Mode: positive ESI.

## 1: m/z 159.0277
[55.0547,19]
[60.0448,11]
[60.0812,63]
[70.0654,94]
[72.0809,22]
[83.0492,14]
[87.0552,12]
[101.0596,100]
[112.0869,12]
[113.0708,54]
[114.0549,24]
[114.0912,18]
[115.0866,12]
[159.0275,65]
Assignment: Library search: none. No confident formula. By mass alone: 83.0492 C5H7O+, 55.0547 C4H7+. Eluted at 0.4 min.

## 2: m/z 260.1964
[84.0808,100] <C5H10N+>
[86.0964,65] <C5H12N+>
[101.1073,4] <C5H13N2+>
[129.1020,28] <C6H13N2O+>
[130.0497,17] <C5H8NO3+>
[130.0863,13] <C6H12NO2+>
[147.0762,29] <C5H11N2O3+>
[147.1126,23] <C6H15N2O2+>
[148.0603,6]
[243.1696,9] <C12H23N2O3+ (NH3 lost)>
[260.1965,23] <C12H26N3O3+ (precursor)>
Assignment: [M+H]+ of C12H25N3O3; probably H-Lys-Leu-OH, CC(C)CC(NC(=O)C(N)CCCCN)C(=O)O or a near isomer. Class: Carboxylic acids and derivatives. Eluted at 0.4 min.
Chance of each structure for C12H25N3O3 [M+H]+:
- 0.09 Lysyl-Isoleucine, CCC(C)C(NC(=O)C(N)CCCCN)C(=O)O
- 0.05 isoleucyl-lysine, CCC(C)C(N)C(=O)NC(CCCCN)C(=O)O
- 0.05 H-Lys-Leu-OH, CC(C)CC(NC(=O)C(N)CCCCN)C(=O)O
- 0.03 6-amino-2-(2-aminohexanoylamino)hexanoic acid, CCCCC(N)C(=O)NC(CCCCN)C(=O)O
- 0.78 not listed

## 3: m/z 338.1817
[60.0560,23]
[70.0654,83] <C4H8N+>
[84.0807,17] <C5H10N+>
[86.0964,6] <C5H12N+>
[110.0714,6] <C5H8N3+>
[112.0867,17] <C5H10N3+>
[116.0704,6] <C5H10NO2+>
[129.1020,12] <C6H13N2O+>
[136.0758,26] <C8H10NO+>
[158.0924,12] <C6H12N3O2+>
[175.1190,58] <C6H15N4O2+>
[279.1340,10] <C14H19N2O4+ (CH5N3 lost)>
[321.1541,20] <C15H21N4O4+ (NH3 lost)>
[338.1820,100] <C15H24N5O4+ (precursor)>
Assignment: Tentatively Arginyltyrosine, N=C(N)NCCCC(N)C(=O)NC(Cc1ccc(O)cc1)C(=O)O or a related isomer (C15H23N5O4, [M+H]+). Class: Carboxylic acids and derivatives. Eluted at 0.4 min.
Chance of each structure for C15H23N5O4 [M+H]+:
- 0.25 Arginyltyrosine, N=C(N)NCCCC(N)C(=O)NC(Cc1ccc(O)cc1)C(=O)O
- 0.10 Kyotorphin, N=C(N)NCCCC(NC(=O)C(N)Cc1ccc(O)cc1)C(=O)O
- 0.65 not listed

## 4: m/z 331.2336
[60.0447,5] <C2H6NO+>
[70.0654,16] <C4H8N+>
[72.0809,12] <C4H10N+>
[84.0445,5] <C4H6NO+>
[84.0808,58] <C5H10N+>
[86.0965,17] <C5H12N+>
[101.1073,5] <C5H13N2+>
[129.1021,100] <C6H13N2O+>
[130.0497,6] <C5H8NO3+>
[130.0859,9] <C6H12NO2+>
[147.0764,7] <C5H11N2O3+>
[147.1123,11] <C6H15N2O2+>
[157.1337,8] <C8H17N2O+>
[331.2326,14] <C15H31N4O4+ (precursor)>
Assignment: Tentatively Lys-Ala-Leu, CC(C)CC(NC(=O)C(C)NC(=O)C(N)CCCCN)C(=O)O or a related isomer (C15H30N4O4, [M+H]+). Eluted at 0.4 min.
Chance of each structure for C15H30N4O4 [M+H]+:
- 0.30 Lys-Ala-Ile, CCC(C)C(NC(=O)C(C)NC(=O)C(N)CCCCN)C(=O)O
- 0.12 Lys-Ala-Leu, CC(C)CC(NC(=O)C(C)NC(=O)C(N)CCCCN)C(=O)O
- 0.05 Lys-Ile-Ala, CCC(C)C(NC(=O)C(N)CCCCN)C(=O)NC(C)C(=O)O
- 0.53 not listed

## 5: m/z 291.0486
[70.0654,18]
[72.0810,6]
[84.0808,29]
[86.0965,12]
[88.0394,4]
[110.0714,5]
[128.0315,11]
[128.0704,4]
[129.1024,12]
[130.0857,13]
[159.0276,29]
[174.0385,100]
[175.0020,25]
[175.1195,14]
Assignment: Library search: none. Ranked ion formulas (unconfirmed): C8H12N4O6P+ 0.21. By mass alone: 110.0714 C5H8N3+, 86.0965 C5H12N+, 84.0808 C5H10N+, 72.0810 C4H10N+, 70.0654 C4H8N+. Possible markers: 84.0808 (lysine or pipecolate immonium), 70.0654 (proline immonium). Eluted at 0.4 min.

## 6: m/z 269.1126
[60.0448,33] <C2H6NO+>
[70.0655,6] <C4H8N+>
[84.0809,5] <C5H10N+>
[86.0965,5] <C5H12N+>
[110.0712,100]
[136.0618,12]
[136.0756,27] <C8H10NO+>
[156.0768,25]
[165.0546,27] <C9H9O3+>
[182.0810,45] <C9H12NO3+ (C3H5NO2 lost)>
[223.1077,17] <C11H15N2O3+ (CH2O2 lost)>
[223.1551,9]
[251.1492,10]
[269.1115,10] <C12H17N2O5+ (precursor)>
Assignment: Tentatively Ser-Tyr, NC(CO)C(=O)NC(Cc1ccc(O)cc1)C(=O)O or a related isomer (C12H16N2O5, [M+H]+). Eluted at 0.4 min.
Chance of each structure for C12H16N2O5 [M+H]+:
- 0.55 Ser-Tyr, NC(CO)C(=O)NC(Cc1ccc(O)cc1)C(=O)O
- 0.45 not listed

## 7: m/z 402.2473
[60.0561,8]
[70.0654,61] <C4H8N+>
[72.0810,23] <C4H10N+>
[84.0808,28] <C5H10N+>
[86.0965,44] <C5H12N+>
[110.0711,8] <C5H8N3+>
[115.0865,9] <C5H11N2O+>
[129.1022,49] <C6H13N2O+>
[175.1182,39] <C6H15N4O2+>
[254.1247,8] <C10H16N5O3+>
[272.1337,24]
[289.1606,49] <C10H21N6O4+>
[385.2180,8] <C16H29N6O5+ (NH3 lost)>
[402.2448,100] <C16H32N7O5+ (precursor)>
Assignment: Ion C16H32N7O5+, likely [M+H]+ of C16H31N7O5; structure open. Eluted at 0.4 min.

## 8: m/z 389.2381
[70.0654,15] <C4H8N+>
[72.0808,22] <C4H10N+>
[84.0443,14] <C4H6NO+>
[84.0808,100] <C5H10N+>
[86.0964,44] <C5H12N+>
[102.0548,11] <C4H8NO2+>
[129.1021,99] <C6H13N2O+>
[130.0494,21] <C5H8NO3+>
[130.0860,15] <C6H12NO2+>
[147.0762,44] <C5H11N2O3+>
[147.1128,15] <C6H15N2O2+>
[197.1284,11] <C10H17N2O2+>
[240.1333,16] <C11H18N3O3+>
[389.2436,22] <C17H33N4O6+ (precursor)>
Assignment: Tentatively glutamylleucyllysine, CC(C)CC(NC(=O)C(N)CCC(=O)O)C(=O)NC(CCCCN)C(=O)O or a related isomer (C17H32N4O6, [M+H]+). Eluted at 0.4 min.
Chance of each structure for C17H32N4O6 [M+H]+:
- 0.21 glutamylleucyllysine, CC(C)CC(NC(=O)C(N)CCC(=O)O)C(=O)NC(CCCCN)C(=O)O
- 0.09 leucylglutamyllysine, CC(C)CC(N)C(=O)NC(CCC(=O)O)C(=O)NC(CCCCN)C(=O)O
- 0.06 glutamylisoleucyllysine, CCC(C)C(NC(=O)C(N)CCC(=O)O)C(=O)NC(CCCCN)C(=O)O
- 0.04 IEK, CCC(C)C(N)C(=O)NC(CCC(=O)O)C(=O)NC(CCCCN)C(=O)O
- 0.60 not listed

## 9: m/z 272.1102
[60.0559,2]
[70.0654,11] <C4H8N+>
[72.0810,2] <C4H10N+>
[84.0809,3] <C5H10N+>
[86.0965,2] <C5H12N+>
[110.0713,2]
[112.0866,1]
[116.0705,1] <C5H10NO2+>
[129.1021,2]
[140.0816,1]
[158.0922,1]
[175.1188,10]
[255.1453,1]
[272.1100,100] <C10H19NNaO6+ (precursor)>
Assignment: Best ion formula, uncertain: C10H19NNaO6+. This ion alone may not settle the call. Eluted at 0.4 min.

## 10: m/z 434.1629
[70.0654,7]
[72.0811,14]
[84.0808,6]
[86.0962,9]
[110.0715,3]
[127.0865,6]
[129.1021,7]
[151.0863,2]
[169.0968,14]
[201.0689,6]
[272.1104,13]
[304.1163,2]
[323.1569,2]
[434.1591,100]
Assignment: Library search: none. No confident formula. Losses from the precursor: C6H10O5 to 272.1104. By mass alone: 151.0863 C8H11N2O+, 129.1021 C6H13N2O+, 127.0865 C6H11N2O+, 86.0962 C5H12N+, 84.0808 C5H10N+, 72.0811 C4H10N+, 70.0654 C4H8N+. Possible markers: 86.0962 (leucine or isoleucine immonium), 84.0808 (lysine or pipecolate immonium), 70.0654 (proline immonium). Eluted at 0.4 min.

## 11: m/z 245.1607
[70.0654,100] <C4H8N+>
[84.0808,45] <C5H10N+>
[86.0964,22] <C5H12N+>
[115.0865,19] <C5H11N2O+>
[116.0704,27] <C5H10NO2+>
[129.1021,25] <C6H13N2O+>
[147.1129,26] <C6H15N2O2+ (C4H6N2O lost)>
[158.0923,28] <C6H12N3O2+ (C4H9NO lost)>
[175.1189,24] <C6H15N4O2+ (C4H6O lost)>
[182.1169,16]
[186.1123,26] <C9H16NO3+ (CH5N3 lost)>
[200.1281,43]
[228.1234,23]
[245.1607,80] <C10H21N4O3+ (precursor)>
Assignment: Ion C10H21N4O3+, likely [M+H]+ of C10H20N4O3; structure open. Eluted at 0.4 min.
Chance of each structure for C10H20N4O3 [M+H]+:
- 0.07 C4:0 N-Acyl Arginine, CCCC(=O)NC(CCCNC(=N)N)C(=O)O (in silico)
- 0.04 CC(C)C(=O)NC(CCCNC(=N)N)C(=O)O (in silico)
- 0.89 not listed

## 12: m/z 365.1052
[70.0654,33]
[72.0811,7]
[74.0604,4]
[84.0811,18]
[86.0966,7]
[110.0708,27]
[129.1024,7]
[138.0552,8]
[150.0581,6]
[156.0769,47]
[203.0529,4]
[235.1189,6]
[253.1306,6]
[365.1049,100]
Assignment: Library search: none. No confident formula. By mass alone: 138.0552 C7H8NO2+, 129.1024 C6H13N2O+, 110.0708 C5H8N3+, 86.0966 C5H12N+, 84.0811 C5H10N+, 74.0604 C3H8NO+, 72.0811 C4H10N+, 70.0654 C4H8N+. Possible markers: 110.0708 (histidine immonium), 84.0811 (lysine or pipecolate immonium), 70.0654 (proline immonium). Eluted at 0.4 min.

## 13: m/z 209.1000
[70.0654,12] <C4H8N+>
[82.0526,9]
[84.0807,19] <C5H10N+>
[87.0441,13] <C4H7O2+>
[101.0599,5] <C5H9O2+>
[110.0712,76] <C5H8N3+ (C4H5NO2 lost)>
[123.0917,9] <C7H11N2+ (C2H2N2O2 lost)>
[136.0867,38] <C7H10N3+ (C2H3NO2 lost)>
[138.0659,4] <C6H8N3O+ (C3H5NO lost)>
[164.0815,14] <C8H10N3O+ (CH3NO lost)>
[166.0608,27] <C7H8N3O2+ (C2H5N lost)>
[181.1083,47] <C8H13N4O+ (CO lost)>
[192.0774,23] <C9H10N3O2+ (NH3 lost)>
[209.1032,100] <C9H13N4O2+ (precursor)>
Assignment: Ion C9H13N4O2+, likely [M+H]+ of C9H12N4O2; structure open. Eluted at 0.4 min.

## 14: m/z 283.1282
[56.0499,10] <C3H6N+>
[58.0657,6] <C3H8N+>
[70.0654,8] <C4H8N+>
[74.0602,100] <C3H8NO+>
[84.0447,6] <C4H6NO+>
[84.0807,9] <C5H10N+>
[110.0715,8]
[136.0622,5]
[136.0754,23] <C8H10NO+>
[147.0446,6] <C9H7O2+>
[165.0544,24] <C9H9O3+>
[182.0810,56] <C9H12NO3+>
[237.1228,12] <C12H17N2O3+ (CH2O2 lost)>
[283.1292,15] <C13H19N2O5+ (precursor)>
Assignment: [M+H]+ of C13H18N2O5; probably Thr-Tyr, CC(O)C(N)C(=O)NC(Cc1ccc(O)cc1)C(=O)O or a near isomer. Eluted at 0.5 min.
Chance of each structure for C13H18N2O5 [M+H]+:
- 0.76 Thr-Tyr, CC(O)C(N)C(=O)NC(Cc1ccc(O)cc1)C(=O)O
- 0.24 not listed

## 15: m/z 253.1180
[70.0653,51] <C4H8N+>
[84.0809,16] <C5H10N+>
[110.0711,63]
[118.0644,4] <C8H8N+>
[120.0806,29] <C8H10N+>
[129.1023,5] <C6H13N2O+>
[136.0757,45] <C8H10NO+>
[156.0766,100]
[161.0712,5] <C9H9N2O+ (C3H8O3 lost)>
[165.0546,28] <C9H9O3+ (C3H8N2O lost)>
[182.0810,45] <C9H12NO3+ (C3H5NO lost)>
[195.1127,5] <C10H15N2O2+ (C2H2O2 lost)>
[235.1192,36]
[253.1186,13] <C12H17N2O4+ (precursor)>
Assignment: Ion formula C12H17N2O4+; adduct and structure open. Eluted at 0.5 min.

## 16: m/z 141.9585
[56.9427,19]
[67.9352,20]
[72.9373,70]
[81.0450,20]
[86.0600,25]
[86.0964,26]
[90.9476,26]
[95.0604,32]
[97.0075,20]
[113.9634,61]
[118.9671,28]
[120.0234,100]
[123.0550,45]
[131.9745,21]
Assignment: Probably not a sample metabolite as such: iron adduct ion, FeC3H4NO2+. This scan alone may not settle the call. Eluted at 0.5 min.

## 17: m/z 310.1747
[70.0654,66] <C4H8N+>
[84.0444,26] <C4H6NO+>
[84.0808,74] <C5H10N+>
[86.0965,24] <C5H12N+>
[110.0712,21] <C5H8N3+>
[120.0805,19] <C8H10N+>
[129.1020,35] <C6H13N2O+>
[136.0755,71] <C8H10NO+>
[182.0813,41] <C9H12NO3+>
[213.1231,75] <C10H17N2O3+ (C5H7NO lost)>
[239.1370,20]
[247.1078,22] <C13H15N2O3+ (C2H9NO lost)>
[292.1252,33]
[310.1744,100] <C15H24N3O4+ (precursor)>
Assignment: Tentatively Pro-Pro-Pro, O=C(O)C1CCCN1C(=O)C1CCCN1C(=O)C1CCCN1 or a related isomer (C15H23N3O4, [M+H]+). This scan alone may not settle the call. Eluted at 0.5 min.
Chance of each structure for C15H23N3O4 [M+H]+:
- 0.55 Pro-Pro-Pro, O=C(O)C1CCCN1C(=O)C1CCCN1C(=O)C1CCCN1
- 0.45 not listed

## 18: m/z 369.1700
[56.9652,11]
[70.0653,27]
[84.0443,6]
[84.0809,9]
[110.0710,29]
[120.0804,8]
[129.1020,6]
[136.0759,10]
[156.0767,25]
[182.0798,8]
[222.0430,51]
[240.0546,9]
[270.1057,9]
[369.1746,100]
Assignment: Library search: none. No confident formula. By mass alone: 156.0767 C6H10N3O2+, 136.0759 C8H10NO+, 129.1020 C6H13N2O+, 120.0804 C8H10N+, 110.0710 C5H8N3+, 84.0809 C5H10N+, 84.0443 C4H6NO+, 70.0653 C4H8N+. Possible markers: 136.0759 (tyrosine immonium), 120.0804 (phenylalanine immonium), 110.0710 (histidine immonium). Eluted at 0.5 min.

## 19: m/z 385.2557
[70.0653,100] <C4H8N+>
[84.0807,13] <C5H10N+>
[86.0964,23] <C5H12N+>
[110.0713,28] <C5H8N3+>
[112.0866,13] <C5H10N3+>
[120.0808,11] <C8H10N+>
[129.1021,10] <C6H13N2O+>
[156.0760,10] <C6H10N3O2+>
[175.1193,45] <C6H15N4O2+>
[176.0149,24]
[183.1488,10] <C10H19N2O+>
[229.1540,12] <C11H21N2O3+>
[238.0160,8]
[385.2556,95] <C17H33N6O4+ (precursor)>
Assignment: Ion C17H33N6O4+, likely [M+H]+ of C17H32N6O4; structure open. Eluted at 0.5 min.
Chance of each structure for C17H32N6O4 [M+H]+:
- 0.09 Arg-Pro-Ile, CCC(C)C(NC(=O)C1CCCN1C(=O)C(N)CCCN=C(N)N)C(=O)O
- 0.05 Arg-Pro-Leu, CC(C)CC(NC(=O)C1CCCN1C(=O)C(N)CCCN=C(N)N)C(=O)O
- 0.86 not listed

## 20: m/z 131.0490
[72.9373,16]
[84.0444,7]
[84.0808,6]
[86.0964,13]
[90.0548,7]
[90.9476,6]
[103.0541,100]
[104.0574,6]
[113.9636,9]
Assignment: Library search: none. No confident formula. Losses from the precursor: CO to 103.0541. By mass alone: 103.0541 C8H7+, 84.0808 C5H10N+. Eluted at 0.5 min.

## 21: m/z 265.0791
[70.0655,34] <C4H8N+>
[72.0810,12] <C4H10N+>
[84.0444,9] <C4H6NO+>
[84.0808,35] <C5H10N+>
[86.0965,24] <C5H12N+>
[110.0711,6]
[120.0807,40] <C8H10N+>
[129.1020,23] <C6H13N2O+>
[136.0756,9] <C8H10NO+>
[149.0321,100] <C5H6N2NaO2+>
[150.0773,38]
[176.0157,33]
[238.0161,8]
[265.0791,88] <C10H14N2NaO5+ (precursor)>
Assignment: [M+Na]+ of C10H14N2O5; best candidate, uncertain: Thymidine, Cc1cn(C2CC(O)C(CO)O2)c(=O)[nH]c1=O. Class: Pyrimidine nucleosides. Eluted at 0.5 min.
Chance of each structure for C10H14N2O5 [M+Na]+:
- 0.62 Thymidine, Cc1cn(C2CC(O)C(CO)O2)c(=O)[nH]c1=O
- 0.03 Cc1cn(C2OCC(O)C2CO)c(=O)nc1O
- 0.35 not listed

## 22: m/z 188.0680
[70.0654,100] <C4H8N+>
[72.0810,28]
[74.0603,11] <C3H8NO+>
[84.0445,14] <C4H6NO+>
[84.0809,14] <C5H10N+>
[86.0965,18]
[88.0214,6]
[100.0758,6] <C5H10NO+ (C4HNaO lost)>
[102.0550,7] <C4H8NO2+ (C5H3Na lost)>
[126.0914,5]
[141.0656,5]
[142.1228,13]
[164.9844,14]
[169.9894,5]
Assignment: Best ion formula, uncertain: C9H11NNaO2+. Possibly formed in the source. Eluted at 0.5 min.

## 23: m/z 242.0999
[70.0654,1] <C4H8N+>
[83.0605,7]
[84.0444,3] <C4H6NO+>
[84.0808,3] <C5H10N+>
[86.0965,9] <C5H12N+>
[112.0368,10] <C3H7NNaO2+>
[128.0317,2] <C3H7NNaO3+>
[129.0660,2]
[129.1022,2]
[153.0520,9] <C6H10NaO3+ (C3H7NO2 lost)>
[196.1439,3]
[197.1279,1]
[224.0891,12] <C9H15NNaO4+ (H2O lost)>
[242.0997,100] <C9H17NNaO5+ (precursor)>
Assignment: Likely pantothenic acid, CC(C)(CO)C(O)C(=O)NCCC(=O)O (C9H17NO5, [M+Na]+). Eluted at 0.5 min.
Chance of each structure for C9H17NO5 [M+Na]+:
- 0.88 pantothenic acid, CC(C)(CO)C(O)C(=O)NCCC(=O)O
- 0.12 not listed

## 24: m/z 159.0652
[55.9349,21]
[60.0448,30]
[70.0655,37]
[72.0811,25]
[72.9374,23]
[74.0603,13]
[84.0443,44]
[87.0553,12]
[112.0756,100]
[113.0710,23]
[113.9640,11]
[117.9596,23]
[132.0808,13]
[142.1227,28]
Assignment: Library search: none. No confident formula. By mass alone: 113.0710 C5H9N2O+, 87.0553 C3H7N2O+, 84.0443 C4H6NO+. Possible markers: 84.0443 (glutamate or glutamine fragment). Eluted at 0.5 min.

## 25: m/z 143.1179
[69.0702,17] <C5H9+ (C2H6N2O lost)>
[72.0809,6] <C4H10N+ (C3H5NO lost)>
[75.0555,16] <C2H7N2O+ (C5H8 lost)>
[84.9598,39]
[86.0965,100] <C5H12N+ (C2H3NO lost)>
[97.0076,11]
[102.0130,5]
[102.9701,6]
[103.0542,34]
[120.0235,46]
[143.1171,7] <C7H15N2O+ (precursor)>
Assignment: Ion C7H15N2O+, likely [M+H]+ of C7H14N2O; structure open. Eluted at 0.6 min.

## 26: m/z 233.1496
[56.0499,10] <C3H6N+>
[70.0654,13] <C4H8N+>
[72.0810,5] <C4H10N+>
[74.0603,100] <C3H8NO+>
[84.0807,5] <C5H10N+>
[84.9598,10]
[86.0965,45] <C5H12N+>
[101.0710,4] <C4H9N2O+>
[132.1019,36] <C6H14NO2+>
[159.0916,11]
[187.1437,25] <C9H19N2O2+ (CH2O2 lost)>
[204.9334,5]
[233.1499,11] <C10H21N2O4+ (precursor)>
Assignment: Ion C10H21N2O4+, likely [M+H]+ of C10H20N2O4; structure open. Eluted at 0.6 min.
Chance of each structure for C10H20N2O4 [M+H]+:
- 0.30 Threonylleucine, CC(C)CC(NC(=O)C(N)C(C)O)C(=O)O
- 0.10 Thr-Ile, CCC(C)C(NC(=O)C(N)C(C)O)C(=O)O
- 0.60 not listed

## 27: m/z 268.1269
[70.0655,7] <C4H8N+>
[110.0710,25] <C5H8N3+>
[120.0806,4] <C8H10N+>
[155.0425,100] <C4H8N2NaO3+>
[156.0763,9] <C6H10N3O2+>
[268.1262,76] <C10H19N3NaO4+ (precursor)>
Assignment: Ion C10H19N3NaO4+, likely [M+Na]+ of C10H19N3O4; structure open. Class: Carboxylic acids and derivatives. Eluted at 0.6 min.

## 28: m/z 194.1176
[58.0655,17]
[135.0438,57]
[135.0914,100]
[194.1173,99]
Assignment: Best ion formula, uncertain: C11H16NO2+. Eluted at 0.6 min.

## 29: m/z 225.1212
[55.0546,13] <C4H7+>
[70.0654,33] <C4H8N+>
[82.0651,33] <C5H8N+>
[84.0443,29] <C4H6NO+>
[84.0809,8] <C5H10N+>
[86.0963,27] <C5H12N+>
[101.0597,7] <C5H9O2+>
[112.0369,37] <C3H7NNaO2+>
[126.0549,71] <C6H8NO2+ (C3H10NNaO lost)>
[127.0384,10] <C6H7O3+ (C3H11N2Na lost)>
[137.0456,10]
[208.0967,27]
[225.1212,100] <C9H18N2NaO3+ (precursor)>
Assignment: Ion C9H18N2NaO3+, likely [M+Na]+ of C9H18N2O3; structure open. This ion alone may not settle the call. Eluted at 0.6 min.

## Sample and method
Sample origin: Rattus norvegicus
MS platform: Q Exactive
Study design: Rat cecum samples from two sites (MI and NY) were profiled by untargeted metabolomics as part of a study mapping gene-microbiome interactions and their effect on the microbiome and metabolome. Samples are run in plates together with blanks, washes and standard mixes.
Extract: 50% MeOH
Material: cecum
Method: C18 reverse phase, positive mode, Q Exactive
Setting: site NY
Title: CMI - SEED - Cecum Metabolomics
